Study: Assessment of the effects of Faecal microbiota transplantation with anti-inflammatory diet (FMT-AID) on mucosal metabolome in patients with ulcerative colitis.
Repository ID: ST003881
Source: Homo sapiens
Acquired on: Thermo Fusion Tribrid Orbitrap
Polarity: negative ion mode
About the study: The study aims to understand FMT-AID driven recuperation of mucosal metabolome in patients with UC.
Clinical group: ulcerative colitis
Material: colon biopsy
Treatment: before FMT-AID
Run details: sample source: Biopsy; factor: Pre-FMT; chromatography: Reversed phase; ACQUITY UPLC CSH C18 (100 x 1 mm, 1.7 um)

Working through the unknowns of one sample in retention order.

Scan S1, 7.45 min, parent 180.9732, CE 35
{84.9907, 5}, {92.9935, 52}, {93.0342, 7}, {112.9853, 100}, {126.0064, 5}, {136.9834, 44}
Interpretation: Likely Trifluoroacetic acid, O=C(O)C(F)(F)F (C2HF3O2, [M-H+HCOONa]-). This ion alone may not settle the call. The spectrum may be mixed.
Fragment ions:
84.9907 CF3O- (loss of C2HNaO3)
112.9853 C2F3O2- (loss of CHNaO2)
136.9834 C2HF3NaO2- (loss of CO2)

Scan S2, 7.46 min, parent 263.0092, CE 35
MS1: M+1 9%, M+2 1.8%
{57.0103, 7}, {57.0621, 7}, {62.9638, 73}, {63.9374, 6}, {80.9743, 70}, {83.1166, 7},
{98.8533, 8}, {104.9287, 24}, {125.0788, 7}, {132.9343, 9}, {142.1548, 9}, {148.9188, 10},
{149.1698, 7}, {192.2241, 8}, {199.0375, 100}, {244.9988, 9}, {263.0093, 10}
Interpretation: Formula candidates: C5H13O8P2- 0.94. Top candidate: [M-H]- of C5H14O8P2. Under C5H13O8P2-: main product ions: 244.9988 C5H11O7P2-, 80.9743 H2O3P-.

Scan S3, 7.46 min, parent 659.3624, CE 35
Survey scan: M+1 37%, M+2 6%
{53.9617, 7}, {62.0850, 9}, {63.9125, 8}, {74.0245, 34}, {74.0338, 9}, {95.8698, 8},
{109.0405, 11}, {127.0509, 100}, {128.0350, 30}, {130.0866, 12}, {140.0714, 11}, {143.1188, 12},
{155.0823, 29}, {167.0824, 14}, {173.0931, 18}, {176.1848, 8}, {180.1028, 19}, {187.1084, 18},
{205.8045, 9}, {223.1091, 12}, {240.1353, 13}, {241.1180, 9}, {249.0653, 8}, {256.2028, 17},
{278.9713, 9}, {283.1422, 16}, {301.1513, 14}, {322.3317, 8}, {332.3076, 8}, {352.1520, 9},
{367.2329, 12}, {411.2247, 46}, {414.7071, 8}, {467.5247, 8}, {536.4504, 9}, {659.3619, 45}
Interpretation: No confident match or formula.

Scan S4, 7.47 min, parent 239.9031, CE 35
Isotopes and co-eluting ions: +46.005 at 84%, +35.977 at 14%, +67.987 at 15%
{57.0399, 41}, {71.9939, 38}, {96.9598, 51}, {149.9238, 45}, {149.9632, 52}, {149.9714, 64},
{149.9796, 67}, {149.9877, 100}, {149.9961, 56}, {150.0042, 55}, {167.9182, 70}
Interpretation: Likely iron adduct ion: FeC3H4O7S-. A better scan would help confirm this.

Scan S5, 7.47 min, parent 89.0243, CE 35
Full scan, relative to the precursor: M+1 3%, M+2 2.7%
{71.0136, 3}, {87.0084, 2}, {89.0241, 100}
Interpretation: Ion C3H5O3-, likely [M-H]- of C3H6O3; structure open.
Candidates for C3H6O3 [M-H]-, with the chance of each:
Lactic acid, CC(O)C(=O)O (49%)
Dihydroxyacetone, O=C(CO)CO (8%)
not listed (43%)
Fragment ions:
71.0136 C3H3O2- (loss of H2O)
89.0241 C3H5O3- (precursor)

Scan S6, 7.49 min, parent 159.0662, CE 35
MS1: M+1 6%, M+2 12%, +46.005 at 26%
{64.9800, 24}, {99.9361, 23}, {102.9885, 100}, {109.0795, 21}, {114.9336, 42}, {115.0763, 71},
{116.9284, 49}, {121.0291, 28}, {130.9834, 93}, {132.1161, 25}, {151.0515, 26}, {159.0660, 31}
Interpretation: Tentative composition C7H11O4-. Much of the strong signal is not assigned to this ion.

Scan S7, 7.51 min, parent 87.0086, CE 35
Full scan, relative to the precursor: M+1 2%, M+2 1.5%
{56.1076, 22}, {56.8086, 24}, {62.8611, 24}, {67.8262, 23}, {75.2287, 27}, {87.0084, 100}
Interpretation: Tentative composition C3H3O3-. A better scan would help confirm this. Much of the strong signal is not assigned to this ion.

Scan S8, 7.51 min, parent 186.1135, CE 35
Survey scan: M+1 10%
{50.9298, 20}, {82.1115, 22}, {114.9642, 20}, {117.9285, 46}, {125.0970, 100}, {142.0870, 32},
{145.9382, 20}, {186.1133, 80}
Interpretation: Tentative composition C9H16NO3-.
Fragment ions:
125.0970 C8H13O- (loss of CH3NO2)
142.0870 C7H12NO2- (loss of C2H4O)
186.1133 C9H16NO3- (precursor)

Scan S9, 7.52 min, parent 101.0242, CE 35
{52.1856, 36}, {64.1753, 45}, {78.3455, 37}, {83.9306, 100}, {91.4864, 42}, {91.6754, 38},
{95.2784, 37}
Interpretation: Tentative composition C4H5O3-. May be an in-source fragment. Much of the strong signal is not assigned to this ion. The spectrum may be mixed.

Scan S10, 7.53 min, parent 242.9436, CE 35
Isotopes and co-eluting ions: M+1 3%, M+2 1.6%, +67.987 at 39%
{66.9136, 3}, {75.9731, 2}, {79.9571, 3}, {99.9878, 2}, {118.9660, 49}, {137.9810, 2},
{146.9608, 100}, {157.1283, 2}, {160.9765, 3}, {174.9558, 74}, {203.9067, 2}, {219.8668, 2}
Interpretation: Reads as inorganic or metal-containing ion. A better scan would help confirm this.

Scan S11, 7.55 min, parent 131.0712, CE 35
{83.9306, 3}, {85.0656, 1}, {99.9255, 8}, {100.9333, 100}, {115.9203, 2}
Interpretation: Reads as inorganic or metal-containing ion. The spectrum may be mixed.

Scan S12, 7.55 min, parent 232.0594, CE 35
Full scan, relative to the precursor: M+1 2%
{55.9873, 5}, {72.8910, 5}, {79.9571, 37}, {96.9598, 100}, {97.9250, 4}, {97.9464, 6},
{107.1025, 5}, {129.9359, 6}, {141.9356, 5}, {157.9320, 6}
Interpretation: Reads as inorganic or metal-containing ion.

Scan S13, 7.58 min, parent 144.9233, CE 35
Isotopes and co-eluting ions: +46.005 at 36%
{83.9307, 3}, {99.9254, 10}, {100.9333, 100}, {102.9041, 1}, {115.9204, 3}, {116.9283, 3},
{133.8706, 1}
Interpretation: Reads as inorganic or metal-containing ion.

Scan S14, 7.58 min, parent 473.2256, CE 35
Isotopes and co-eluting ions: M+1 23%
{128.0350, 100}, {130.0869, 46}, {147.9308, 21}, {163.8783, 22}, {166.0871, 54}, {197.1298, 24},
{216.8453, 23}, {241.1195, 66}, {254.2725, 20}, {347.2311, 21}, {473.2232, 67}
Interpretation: Ion C20H33N4O9-, likely [M-H]- of C20H34N4O9; structure open. Likely class: Polypeptides. A better scan would help confirm this.
Fragment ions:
128.0350 C5H6NO3-
130.0869 C6H12NO2-
166.0871 C9H12NO2-
197.1298 C10H17N2O2-
241.1195 C11H17N2O4-
473.2232 C20H33N4O9- (precursor)

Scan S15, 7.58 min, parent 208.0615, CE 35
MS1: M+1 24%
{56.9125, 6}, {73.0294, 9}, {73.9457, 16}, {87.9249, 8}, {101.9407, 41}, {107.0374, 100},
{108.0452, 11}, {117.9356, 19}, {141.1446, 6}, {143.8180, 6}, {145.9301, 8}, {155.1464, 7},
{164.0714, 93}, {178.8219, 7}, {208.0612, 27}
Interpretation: Tentative composition C10H10NO4-. A better scan would help confirm this.
Fragment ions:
73.0294 C3H5O2- (loss of C7H5NO2)
107.0374 C6H5NO-•
108.0452 C6H6NO- (loss of C4H4O3)
164.0714 C9H10NO2- (loss of CO2)
208.0612 C10H10NO4- (precursor)

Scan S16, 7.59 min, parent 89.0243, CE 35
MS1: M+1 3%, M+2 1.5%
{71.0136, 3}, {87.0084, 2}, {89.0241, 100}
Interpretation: Ion C3H5O3-, likely [M-H]- of C3H6O3; structure open.
Candidates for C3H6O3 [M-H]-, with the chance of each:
Lactic acid, CC(O)C(=O)O (49%)
Dihydroxyacetone, O=C(CO)CO (8%)
not listed (43%)
Fragment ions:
71.0136 C3H3O2- (loss of H2O)
89.0241 C3H5O3- (precursor)
